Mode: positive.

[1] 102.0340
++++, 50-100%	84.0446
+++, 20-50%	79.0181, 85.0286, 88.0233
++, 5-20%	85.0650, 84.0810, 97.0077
No confident match or formula. RT = 59 s

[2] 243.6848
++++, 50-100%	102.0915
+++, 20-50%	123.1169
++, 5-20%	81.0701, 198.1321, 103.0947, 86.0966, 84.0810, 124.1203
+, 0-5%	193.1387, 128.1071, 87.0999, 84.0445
No confident match or formula. RT = 77 s

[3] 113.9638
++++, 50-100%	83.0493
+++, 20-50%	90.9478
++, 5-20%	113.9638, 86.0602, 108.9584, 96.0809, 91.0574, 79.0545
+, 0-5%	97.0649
No confident match or formula. RT = 70 s

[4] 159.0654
++++, 50-100%	99.0442 [C5H7O2+ loss of C2H4O2]
+++, 20-50%	159.0655 [C7H11O4+ (precursor)]
++, 5-20%	128.9509, 146.9615, 114.0915
+, 0-5%	135.9456
Best ion formula, uncertain: C7H11O4+. RT = 55 s

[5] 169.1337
++++, 50-100%	169.1338 [C9H17N2O+ (precursor)]
++, 5-20%	86.0966 [C5H12N+ loss of C4H5NO], 151.0862, 100.0758 [C5H10NO+ loss of C4H7N], 95.0605 [C5H7N2+ loss of C4H10O], 141.1023 [C7H13N2O+ loss of C2H4], 113.0711 [C5H9N2O+ loss of C4H8], 124.0760 [C7H10NO+ loss of C2H7N]
+, 0-5%	99.0918 [C5H11N2+ loss of C4H6O], 151.1230 [C9H15N2+ loss of H2O], 84.0446 [C4H6NO+ loss of C5H11N], 127.0867 [C6H11N2O+ loss of C3H6], 114.0552, 141.1387 [C8H17N2+ loss of CO], 82.0654 [C5H8N+ loss of C4H9NO], 98.0603 [C5H8NO+ loss of C4H9N], 152.0343, 96.0811 [C6H10N+ loss of C3H7NO], 110.0603 [C6H8NO+ loss of C3H9N], 113.1076 [C6H13N2+ loss of C3H4O], 123.0806 [C8H11O+ loss of CH6N2], 111.0554 [C5H7N2O+ loss of C4H10], 81.0700 [C6H9+ loss of C3H8N2O], 109.0649 [C7H9O+ loss of C2H8N2], 152.1072 [C9H14NO+ loss of NH3], 152.0706, 124.1121 [C8H14N+ loss of CH3NO], 141.0912
Likely formula C9H16N2O ([M+H]+, ion C9H17N2O+). RT = 56 s

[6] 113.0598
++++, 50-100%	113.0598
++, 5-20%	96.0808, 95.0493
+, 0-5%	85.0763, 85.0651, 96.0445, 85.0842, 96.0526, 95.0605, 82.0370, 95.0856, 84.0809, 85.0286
Likely formula C6H8O2 ([M+H]+, ion C6H9O2+). RT = 52 s

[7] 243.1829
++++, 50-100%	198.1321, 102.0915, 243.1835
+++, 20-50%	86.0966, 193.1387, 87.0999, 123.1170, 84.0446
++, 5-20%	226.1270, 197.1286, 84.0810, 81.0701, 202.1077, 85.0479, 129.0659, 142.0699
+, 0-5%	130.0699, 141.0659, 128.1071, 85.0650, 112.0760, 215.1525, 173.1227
Low-mass fragments fit 129.0659 C5H9N2O2+, 123.1170 C9H15+, 102.0915 C5H12NO+, 86.0966 C5H12N+, 84.0810 C5H10N+, 84.0446 C4H6NO+, 81.0701 C6H9+. Possible markers: 86.0966 (leucine or isoleucine immonium), 84.0446 (glutamate or glutamine fragment). RT = 73 s

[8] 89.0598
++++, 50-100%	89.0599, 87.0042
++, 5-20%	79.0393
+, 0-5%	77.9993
Composition C4H9O2+; not identified further. A better scan would help confirm this. RT = 76 s

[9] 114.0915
++++, 50-100%	114.0915 [C6H12NO+ (precursor)]
+++, 20-50%	83.0494 [C5H7O+ loss of CH5N]
++, 5-20%	90.9478
+, 0-5%	86.0602 [C4H8NO+ loss of C2H4], 108.9584, 96.0809 [C6H10N+ loss of H2O], 91.0574, 97.0651 [C6H9O+ loss of NH3], 79.0545 [C6H7+ loss of H2O + NH3], 96.0445, 86.0967 [C5H12N+ loss of CO], 97.0285
[M+H]+ of C6H11NO; best candidate, uncertain: Caprolactam, OC1=NCCCCC1. RT = 74 s.
Ranked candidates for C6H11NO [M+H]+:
  Caprolactam, OC1=NCCCCC1: 0.69
  none of these: 0.31

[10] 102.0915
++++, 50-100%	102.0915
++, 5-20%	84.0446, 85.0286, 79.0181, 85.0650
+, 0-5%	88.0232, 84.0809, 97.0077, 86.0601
Composition C5H12NO+; not identified further. RT = 54 s

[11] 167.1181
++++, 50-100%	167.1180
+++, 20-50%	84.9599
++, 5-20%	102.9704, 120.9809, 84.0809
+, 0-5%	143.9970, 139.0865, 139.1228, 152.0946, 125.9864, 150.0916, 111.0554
Best ion formula, uncertain: C9H15N2O+. This ion alone may not settle the call. RT = 70 s

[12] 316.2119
++++, 50-100%	316.2120 [C16H30NO5+ (precursor)], 216.1234 [C10H18NO4+ loss of C6H12O]
++, 5-20%	159.0654 [C7H11O4+ loss of C9H19NO], 176.0919 [C7H14NO4+ loss of C9H16O]
+, 0-5%	116.1071 [C6H14NO+], 102.0914 [C5H12NO+], 123.1168 [C9H15+ loss of C7H15NO5], 115.0390 [C5H7O3+], 85.0649 [C5H9O+], 113.0598 [C6H9O2+], 84.0809 [C5H10N+], 116.0707 [C5H10NO2+], 99.0441 [C5H7O2+], 173.1287
[M+H]+ of C16H29NO5; best candidate, uncertain: COC(=O)CCC(=O)OCCN1C(C)(C)CC(O)CC1(C)C. RT = 83 s.
Ranked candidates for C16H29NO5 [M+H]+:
  COC(=O)CCC(=O)OCCN1C(C)(C)CC(O)CC1(C)C: 0.65
  C=C(CC(=O)OC)OOCCN1C(C)(C)CC(O)CC1(C)C: 0.06
  COC(=O)CCC(=O)OCCN1C(C)(C)CCC(O)C1(C)C: 0.03
  none of these: 0.26

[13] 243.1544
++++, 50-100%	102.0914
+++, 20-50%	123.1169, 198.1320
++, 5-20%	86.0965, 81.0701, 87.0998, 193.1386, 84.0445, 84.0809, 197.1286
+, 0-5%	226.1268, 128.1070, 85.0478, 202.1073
Mass differences fit CH3NO to 198.1320. Low-mass fragments fit 123.1169 C9H15+, 102.0914 C5H12NO+, 86.0965 C5H12N+, 84.0809 C5H10N+, 84.0445 C4H6NO+, 81.0701 C6H9+. RT = 78 s

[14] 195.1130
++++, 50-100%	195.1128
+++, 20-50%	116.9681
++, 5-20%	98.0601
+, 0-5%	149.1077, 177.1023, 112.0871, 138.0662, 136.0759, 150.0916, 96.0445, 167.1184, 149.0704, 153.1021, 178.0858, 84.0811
Best ion formula, uncertain: C10H15N2O2+. RT = 50 s

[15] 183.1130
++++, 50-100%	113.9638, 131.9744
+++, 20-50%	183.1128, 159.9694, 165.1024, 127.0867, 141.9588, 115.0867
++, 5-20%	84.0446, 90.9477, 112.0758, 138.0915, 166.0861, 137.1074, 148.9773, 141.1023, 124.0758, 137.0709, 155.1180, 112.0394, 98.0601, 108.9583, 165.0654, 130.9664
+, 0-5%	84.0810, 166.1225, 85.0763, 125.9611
Composition C9H15N2O2+; not identified further. A better scan would help confirm this. Some main peaks are unassigned, so the spectrum may be mixed. RT = 50 s

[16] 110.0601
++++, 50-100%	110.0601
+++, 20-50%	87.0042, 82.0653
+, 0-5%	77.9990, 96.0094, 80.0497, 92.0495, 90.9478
Best ion formula, uncertain: C6H8NO+. RT = 66 s

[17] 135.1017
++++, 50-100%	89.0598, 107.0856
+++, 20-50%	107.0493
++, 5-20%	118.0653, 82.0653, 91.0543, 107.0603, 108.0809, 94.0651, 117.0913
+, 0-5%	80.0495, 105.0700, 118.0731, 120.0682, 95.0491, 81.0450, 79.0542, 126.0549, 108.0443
Mass differences fit C2H6O to 89.0598. Low-mass fragments fit 117.0913 C6H13O2+, 89.0598 C4H9O2+. Possible markers: 89.0598 (polyethylene glycol unit). RT = 47 s

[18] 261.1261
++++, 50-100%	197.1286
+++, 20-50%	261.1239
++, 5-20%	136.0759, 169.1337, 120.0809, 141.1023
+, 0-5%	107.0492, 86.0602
Likely formula C14H16N2O3 ([M+H]+, ion C14H17N2O3+). RT = 76 s

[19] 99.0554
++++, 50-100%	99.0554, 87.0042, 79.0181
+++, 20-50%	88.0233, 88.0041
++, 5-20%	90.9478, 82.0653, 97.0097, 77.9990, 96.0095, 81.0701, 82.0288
Composition C4H7N2O+; not identified further. A better scan would help confirm this. Some main peaks are unassigned, so the spectrum may be mixed. RT = 87 s

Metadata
Organism: Homo sapiens
MS platform: Q Exactive
Study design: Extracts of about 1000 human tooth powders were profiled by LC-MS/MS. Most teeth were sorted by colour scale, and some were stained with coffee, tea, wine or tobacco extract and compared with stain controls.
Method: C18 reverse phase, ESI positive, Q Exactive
Material: tooth powder
Extract: methanol-water (1:1)
Clinical group: no disease reported
Study: phase2 1000 teeth
